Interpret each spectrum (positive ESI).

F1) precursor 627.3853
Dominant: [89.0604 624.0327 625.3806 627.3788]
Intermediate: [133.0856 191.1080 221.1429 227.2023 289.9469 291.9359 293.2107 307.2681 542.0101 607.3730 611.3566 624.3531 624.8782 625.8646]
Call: By mass alone: 133.0856 C6H13O3+. Elutes at 340 s.

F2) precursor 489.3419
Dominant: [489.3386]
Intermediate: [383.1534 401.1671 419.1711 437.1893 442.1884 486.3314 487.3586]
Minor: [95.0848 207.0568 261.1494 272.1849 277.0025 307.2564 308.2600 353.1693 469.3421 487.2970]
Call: By mass alone: 95.0848 C7H11+. Elutes at 342 s.

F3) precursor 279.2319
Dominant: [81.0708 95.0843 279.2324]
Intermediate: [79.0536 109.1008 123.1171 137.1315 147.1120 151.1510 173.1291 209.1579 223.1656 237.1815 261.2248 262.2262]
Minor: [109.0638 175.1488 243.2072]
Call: The ion is C18H31O2+. This scan alone may not settle the call. Elutes at 344 s.

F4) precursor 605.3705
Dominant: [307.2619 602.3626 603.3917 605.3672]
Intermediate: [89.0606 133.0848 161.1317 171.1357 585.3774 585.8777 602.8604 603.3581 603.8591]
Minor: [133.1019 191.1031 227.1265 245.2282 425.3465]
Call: Ion formula probably C34H53O9+. This scan alone may not settle the call. Elutes at 345 s.

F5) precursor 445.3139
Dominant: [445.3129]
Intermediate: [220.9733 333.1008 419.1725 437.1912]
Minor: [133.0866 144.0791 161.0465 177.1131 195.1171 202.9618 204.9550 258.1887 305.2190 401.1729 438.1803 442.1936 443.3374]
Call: Ion formula probably C22H46NaO7+. This ion alone may not settle the call. Elutes at 343 s.

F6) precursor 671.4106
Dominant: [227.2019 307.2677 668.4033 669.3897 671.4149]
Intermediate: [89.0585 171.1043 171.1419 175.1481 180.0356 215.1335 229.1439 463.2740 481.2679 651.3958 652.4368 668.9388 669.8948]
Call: Ion formula probably C37H60NaO9+. This scan alone may not settle the call. Elutes at 339 s.

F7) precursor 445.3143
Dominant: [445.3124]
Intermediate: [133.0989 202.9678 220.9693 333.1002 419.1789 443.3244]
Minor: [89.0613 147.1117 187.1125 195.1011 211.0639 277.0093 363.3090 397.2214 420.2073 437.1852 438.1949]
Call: Ion formula probably C22H46NaO7+. This ion alone may not settle the call. Elutes at 341 s.

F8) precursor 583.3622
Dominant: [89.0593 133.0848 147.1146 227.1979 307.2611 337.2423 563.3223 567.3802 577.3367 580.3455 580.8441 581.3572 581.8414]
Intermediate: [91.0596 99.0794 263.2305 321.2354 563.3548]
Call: Ion formula probably C33H52NaO7+. This scan alone may not settle the call. Elutes at 340 s.

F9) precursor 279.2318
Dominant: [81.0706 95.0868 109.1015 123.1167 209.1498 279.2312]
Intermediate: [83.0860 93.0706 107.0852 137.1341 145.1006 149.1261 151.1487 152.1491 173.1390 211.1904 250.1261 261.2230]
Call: The ion is C18H31O2+. Elutes at 341 s.

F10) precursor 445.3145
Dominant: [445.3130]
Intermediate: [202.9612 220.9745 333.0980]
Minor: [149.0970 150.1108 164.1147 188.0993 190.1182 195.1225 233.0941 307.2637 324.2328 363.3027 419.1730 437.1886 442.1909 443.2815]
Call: Ion formula probably C22H46NaO7+. This ion alone may not settle the call. Elutes at 342 s.

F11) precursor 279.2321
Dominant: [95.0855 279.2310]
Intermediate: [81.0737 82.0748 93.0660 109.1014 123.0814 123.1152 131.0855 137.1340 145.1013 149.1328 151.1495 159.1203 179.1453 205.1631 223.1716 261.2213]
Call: The ion is C18H31O2+. This scan alone may not settle the call. Elutes at 342 s.

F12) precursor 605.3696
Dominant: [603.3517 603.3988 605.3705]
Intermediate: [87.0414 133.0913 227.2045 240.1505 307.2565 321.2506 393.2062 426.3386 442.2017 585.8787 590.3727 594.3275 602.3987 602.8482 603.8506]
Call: Ion formula probably C34H53O9+. This scan alone may not settle the call. Elutes at 339 s.

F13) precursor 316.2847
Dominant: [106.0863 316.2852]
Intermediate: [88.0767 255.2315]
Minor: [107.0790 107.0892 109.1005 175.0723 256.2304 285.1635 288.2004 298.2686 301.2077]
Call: C18H38NO3+; most likely C18H37NO3 as [M+H]+. No structure assigned. This scan alone may not settle the call. Elutes at 344 s.
Chance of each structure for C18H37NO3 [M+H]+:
  N,N-bis(2-hydroxyethyl)tetradecanamide, CCCCCCCCCCCCCC(=O)N(CCO)CCO (0.13)
  none of these (0.87)
Assigned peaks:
  106.0863 = C4H12NO2+
  255.2315 = C16H31O2+
  316.2852 = C18H38NO3+ (precursor)

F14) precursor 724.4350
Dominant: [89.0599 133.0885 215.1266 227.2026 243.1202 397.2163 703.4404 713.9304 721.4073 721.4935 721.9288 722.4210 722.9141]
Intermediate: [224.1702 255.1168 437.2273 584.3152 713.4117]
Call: By mass alone: 89.0599 C4H9O2+. Elutes at 340 s.

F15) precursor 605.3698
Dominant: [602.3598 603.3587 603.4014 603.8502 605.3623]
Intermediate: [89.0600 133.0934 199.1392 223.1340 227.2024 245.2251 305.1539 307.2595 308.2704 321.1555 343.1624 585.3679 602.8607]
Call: By mass alone: 89.0600 C4H9O2+. Elutes at 340 s.
